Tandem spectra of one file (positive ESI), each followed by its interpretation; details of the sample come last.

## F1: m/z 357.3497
strong (>30%): 296.2966 [C19H38NO+ loss of C2H7NO]
medium (5-30%): 357.3515 [C21H45N2O2+ (precursor)]
Annotation: Likely formula C21H44N2O2 ([M+H]+, ion C21H45N2O2+). (p = 0.73). RT 8.2 min.
Ranked candidates for C21H44N2O2 [M+H]+: 3-(hexadecanoylamino)-N,N-dimethylpropan-1-amine oxide, CCCCCCCCCCCCCCCC(=O)NCCC[N+](C)(C)[O-]: 30%; N-[2-(2-hydroxyethylamino)ethyl]heptadecanamide, CCCCCCCCCCCCCCCCC(=O)NCCNCCO: 8%; N-[3-(2-hydroxyethylamino)propyl]hexadecanamide, CCCCCCCCCCCCCCCC(=O)NCCCNCCO: 6%; other: 56%

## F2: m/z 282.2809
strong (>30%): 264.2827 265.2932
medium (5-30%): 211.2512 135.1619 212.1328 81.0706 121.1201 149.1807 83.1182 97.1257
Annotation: Composition C18H36NO+; not identified further. This scan alone may not settle the call. Some main peaks are unassigned, so the spectrum may be mixed. RT 8.5 min.

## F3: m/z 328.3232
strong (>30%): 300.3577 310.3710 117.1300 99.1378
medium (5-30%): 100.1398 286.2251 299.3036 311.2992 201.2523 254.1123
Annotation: Ion formula probably C20H42NO2+. Some main peaks are unassigned, so the spectrum may be mixed. RT 7.4 min.

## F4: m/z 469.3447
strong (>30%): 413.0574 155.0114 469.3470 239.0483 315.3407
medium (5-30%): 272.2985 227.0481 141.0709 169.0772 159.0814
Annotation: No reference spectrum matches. Formula: undetermined. Low-mass fragments fit 141.0709 C11H9+. RT 8.1 min.

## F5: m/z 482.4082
strong (>30%): 104.1077
medium (5-30%): 133.0868 184.0746 177.1134 283.1762 [C12H27O7+]
Annotation: Ion formula probably C25H56NO7+. (p = 0.81). RT 8.3 min.

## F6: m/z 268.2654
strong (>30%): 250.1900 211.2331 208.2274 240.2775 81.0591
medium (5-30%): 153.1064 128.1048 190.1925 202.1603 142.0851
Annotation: Ion formula probably C17H34NO+. This scan alone may not settle the call. Some main peaks are unassigned, so the spectrum may be mixed. RT 7.3 min.

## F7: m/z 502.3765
strong (>30%): 133.0867 165.0919 [C10H13O2+] 291.2335 247.2074 [C17H27O+] 359.2084 [C18H31O7+] 121.0653 [C8H9O+] 209.1185 [C12H17O3+]
medium (5-30%): 177.1133 147.0811 [C10H11O+] 315.1829 [C16H27O6+]
Annotation: Tentatively CCCCCCCCCc1ccc(OCCOCCOCCOCCOCCOCCO)cc1 or a related isomer (C27H48O7, [M+NH4]+). (p = 0.52). RT 7.5 min.
Ranked candidates for C27H48O7 [M+NH4]+: CCCCCCCCCc1ccc(OCCOCCOCCOCCOCCOCCO)cc1: 37%; CCCCCCC(C)(C)c1ccc(OCCOCCOCCOCCOCCOCCO)cc1: 29%; CCC(C)CCC(CC)c1ccc(OCCOCCOCCOCCOCCOCCO)cc1: 4%; other: 30%

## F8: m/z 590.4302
strong (>30%): 133.0869 291.2343 [C19H31O2+] 247.2075 [C17H27O+]
medium (5-30%): 177.1134 165.0923 [C10H13O2+] 121.0658 [C8H9O+] 209.1184 [C12H17O3+] 147.0824 149.0981 175.0991
Annotation: Tentatively CCCCCCCCCc1ccc(OCCOCCOCCOCCOCCOCCOCCOCCO)cc1 or a related isomer (C31H56O9, [M+NH4]+). (p = 0.52). RT 7.2 min.
Ranked candidates for C31H56O9 [M+NH4]+: CCCCCCCCCc1ccc(OCCOCCOCCOCCOCCOCCOCCOCCO)cc1: 32%; CCCCCCC(C)(C)c1ccc(OCCOCCOCCOCCOCCOCCOCCOCCO)cc1: 6%; CCC(C)CCC(CC)c1ccc(OCCOCCOCCOCCOCCOCCOCCOCCO)cc1: 4%; CCCCC(CCCC)c1ccc(OCCOCCOCCOCCOCCOCCOCCOCCO)cc1: 4%; CCCCCC(C)(CC)c1ccc(OCCOCCOCCOCCOCCOCCOCCOCCO)cc1: 3%; other: 51%

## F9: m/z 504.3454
strong (>30%): 445.2715 [C21H43NaO6P+ loss of C3H9N] 104.1076 [C5H14NO+]
medium (5-30%): 504.3464 [C24H52NNaO6P+ (precursor)]
Annotation: Likely formula C24H52NO6P ([M+Na]+, ion C24H52NNaO6P+). (p = 0.99). RT 8.4 min.

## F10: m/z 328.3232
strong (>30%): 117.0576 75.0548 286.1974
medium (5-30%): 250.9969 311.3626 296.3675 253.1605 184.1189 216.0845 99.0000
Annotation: Ion formula probably C20H42NO2+. RT 8.3 min.

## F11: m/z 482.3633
strong (>30%): 104.1076 [C5H14NO+] 482.3636 [C24H53NO6P+ (precursor)]
medium (5-30%): 184.0745 [C5H15NO4P+]
Annotation: Likely the lipid LPC O-16:0 (C24H52NO6P, [M+H]+). (p = 0.84). RT 8.5 min.

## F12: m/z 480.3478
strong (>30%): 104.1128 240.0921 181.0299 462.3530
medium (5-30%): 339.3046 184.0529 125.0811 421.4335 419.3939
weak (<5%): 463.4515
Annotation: Ion formula probably C24H51NO6P+. RT 8.3 min.

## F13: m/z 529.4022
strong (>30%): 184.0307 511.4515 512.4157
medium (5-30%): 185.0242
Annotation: Ion formula probably C32H53N2O4+. This scan alone may not settle the call. RT 7.7 min.

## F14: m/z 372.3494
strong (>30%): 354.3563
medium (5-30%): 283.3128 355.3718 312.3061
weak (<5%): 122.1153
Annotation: Ion formula probably C22H46NO3+. This scan alone may not settle the call. Some main peaks are unassigned, so the spectrum may be mixed. RT 8.4 min.

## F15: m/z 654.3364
strong (>30%): 581.2470 [C29H43O8P2+ loss of C4H11N] 637.3074 [C33H51O8P2+ loss of NH3]
medium (5-30%): 184.0748 [C5H15NO4P+] 525.1805 463.4034 350.7058 324.0198 [C13H12NO5P2+]
weak (<5%): 122.9843 [C2H4O4P+] 178.1722 136.9015
Annotation: Ion formula probably C33H54NO8P2+. (p = 0.58). RT 8.1 min.

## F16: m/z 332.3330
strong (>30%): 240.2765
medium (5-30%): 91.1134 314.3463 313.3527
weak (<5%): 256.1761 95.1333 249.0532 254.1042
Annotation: Ion formula probably C23H42N+. This scan alone may not settle the call. Some main peaks are unassigned, so the spectrum may be mixed. RT 8.4 min.

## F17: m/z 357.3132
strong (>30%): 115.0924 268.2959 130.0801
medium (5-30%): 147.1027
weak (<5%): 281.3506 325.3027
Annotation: Composition C20H41N2O3+; not identified further. This scan alone may not settle the call. Some main peaks are unassigned, so the spectrum may be mixed. RT 8.0 min.

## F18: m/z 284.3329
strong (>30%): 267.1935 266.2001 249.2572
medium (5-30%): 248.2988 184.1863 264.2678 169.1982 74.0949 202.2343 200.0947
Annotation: Ion formula probably C19H42N+. This scan alone may not settle the call. Some main peaks are unassigned, so the spectrum may be mixed. RT 8.6 min.

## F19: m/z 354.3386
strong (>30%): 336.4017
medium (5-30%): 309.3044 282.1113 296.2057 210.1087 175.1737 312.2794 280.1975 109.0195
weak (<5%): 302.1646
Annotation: Ion formula probably C22H44NO2+. Some main peaks are unassigned, so the spectrum may be mixed. RT 8.6 min.

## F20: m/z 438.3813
strong (>30%): 133.0868 266.2858 239.1507 [C10H23O6+]
medium (5-30%): 284.2966 177.1132 151.0977 [C6H15O4+] 420.2899 195.1228 271.2640 421.3551 [C23H49O6+ loss of NH3]
Annotation: Ion formula probably C23H52NO6+. This scan alone may not settle the call. (p = 0.78). RT 8.4 min.

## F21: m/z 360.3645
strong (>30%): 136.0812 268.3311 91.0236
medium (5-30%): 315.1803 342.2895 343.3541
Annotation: Ion formula probably C25H46N+. Some main peaks are unassigned, so the spectrum may be mixed. RT 8.6 min.

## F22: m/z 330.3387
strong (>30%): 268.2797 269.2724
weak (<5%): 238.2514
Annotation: Ion formula probably C20H44NO2+. Some main peaks are unassigned, so the spectrum may be mixed. RT 8.4 min.

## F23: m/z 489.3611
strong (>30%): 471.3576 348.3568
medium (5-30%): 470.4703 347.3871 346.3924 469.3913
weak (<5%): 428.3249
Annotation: Composition C30H49O5+; not identified further. This scan alone may not settle the call. RT 8.1 min.

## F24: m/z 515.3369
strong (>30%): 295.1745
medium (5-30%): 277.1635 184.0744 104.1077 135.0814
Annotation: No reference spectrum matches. Formula: undetermined. Low-mass fragments fit 135.0814 C9H11O+, 104.1077 C5H14NO+. RT 7.2 min.

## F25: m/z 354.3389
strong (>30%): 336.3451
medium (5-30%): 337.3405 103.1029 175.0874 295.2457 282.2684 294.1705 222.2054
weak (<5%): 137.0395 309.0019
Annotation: Ion formula probably C22H44NO2+. This scan alone may not settle the call. Some main peaks are unassigned, so the spectrum may be mixed. RT 8.3 min.

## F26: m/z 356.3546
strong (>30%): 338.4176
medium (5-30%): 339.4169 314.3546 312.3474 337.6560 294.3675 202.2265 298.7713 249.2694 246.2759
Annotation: Ion formula probably C22H46NO2+. Some main peaks are unassigned, so the spectrum may be mixed. RT 8.3 min.

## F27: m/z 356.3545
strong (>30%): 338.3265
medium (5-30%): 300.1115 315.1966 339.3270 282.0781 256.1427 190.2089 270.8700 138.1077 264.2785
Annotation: Ion formula probably C22H46NO2+. Some main peaks are unassigned, so the spectrum may be mixed. RT 7.4 min.

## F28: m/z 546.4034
strong (>30%): 133.0869 291.2342 [C19H31O2+] 247.2076 [C17H27O+] 165.0922 [C10H13O2+]
medium (5-30%): 177.1136 121.0655 [C8H9O+] 184.0741 [C9H12O4+•] 209.1189 [C12H17O3+] 403.2336 [C20H35O8+] 147.0812 [C10H11O+]
Annotation: Tentatively CCCCCCCCCc1ccc(OCCOCCOCCOCCOCCOCCOCCO)cc1 or a related isomer (C29H52O8, [M+NH4]+). (p = 0.51). RT 7.5 min.
Ranked candidates for C29H52O8 [M+NH4]+: CCCCCCCCCc1ccc(OCCOCCOCCOCCOCCOCCOCCO)cc1: 21%; CCCCCCC(C)(C)c1ccc(OCCOCCOCCOCCOCCOCCOCCO)cc1: 17%; other: 62%

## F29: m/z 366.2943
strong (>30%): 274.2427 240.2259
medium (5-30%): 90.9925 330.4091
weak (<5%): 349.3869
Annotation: Composition C23H41ClN+; not identified further. This scan alone may not settle the call. RT 7.7 min.

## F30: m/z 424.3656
strong (>30%): 133.0869 239.1505 [C10H23O6+]
medium (5-30%): 177.1138 252.2700 333.3303 226.1602 406.2715 195.1238 [C8H19O5+] 270.2823 342.7504
Annotation: Likely Laureth-5, CCCCCCCCCCCCOCCOCCOCCOCCOCCO or a close isomer (C22H46O6, [M+NH4]+). Likely class: Organooxygen compounds. This scan alone may not settle the call. (p = 0.75). RT 7.7 min.
Ranked candidates for C22H46O6 [M+NH4]+: Laureth-5, CCCCCCCCCCCCOCCOCCOCCOCCOCCO: 75%; other: 25%

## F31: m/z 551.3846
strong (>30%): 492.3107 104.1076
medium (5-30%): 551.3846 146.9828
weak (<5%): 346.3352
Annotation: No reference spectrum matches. Formula: undetermined. Precursor loses C3H9N to 492.3107. Low-mass fragments fit 104.1076 C5H14NO+. Possible markers: 104.1076 (choline). RT 8.0 min.

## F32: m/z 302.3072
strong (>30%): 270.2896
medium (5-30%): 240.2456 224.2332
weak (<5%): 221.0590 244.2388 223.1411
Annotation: Ion formula probably C18H40NO2+. RT 8.5 min.

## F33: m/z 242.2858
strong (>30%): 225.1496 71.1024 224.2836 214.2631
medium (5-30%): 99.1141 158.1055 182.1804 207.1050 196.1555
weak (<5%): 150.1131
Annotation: Ion formula probably C16H36N+. Some main peaks are unassigned, so the spectrum may be mixed. RT 7.6 min.

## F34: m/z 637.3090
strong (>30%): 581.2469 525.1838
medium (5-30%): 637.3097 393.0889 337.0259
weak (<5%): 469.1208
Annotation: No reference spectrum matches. Formula candidates: C29H49O15+ (score 0.74, explains 89%). The first would be C29H48O15 as [M+H]+. If C29H49O15+: main product ions: 581.2469 C25H41O15+, 525.1838 C21H33O15+, 393.0889 C11H21O15+, 337.0259 C7H13O15+. Precursor loses C4H8 to 581.2469. RT 8.1 min.

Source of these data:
Species: Homo sapiens
Mass spectrometer: LTQ Orbitrap Velos
Material: cells
Time: 48 h
Strain: HEK293T
Treatment: viral protein S plasmid
Data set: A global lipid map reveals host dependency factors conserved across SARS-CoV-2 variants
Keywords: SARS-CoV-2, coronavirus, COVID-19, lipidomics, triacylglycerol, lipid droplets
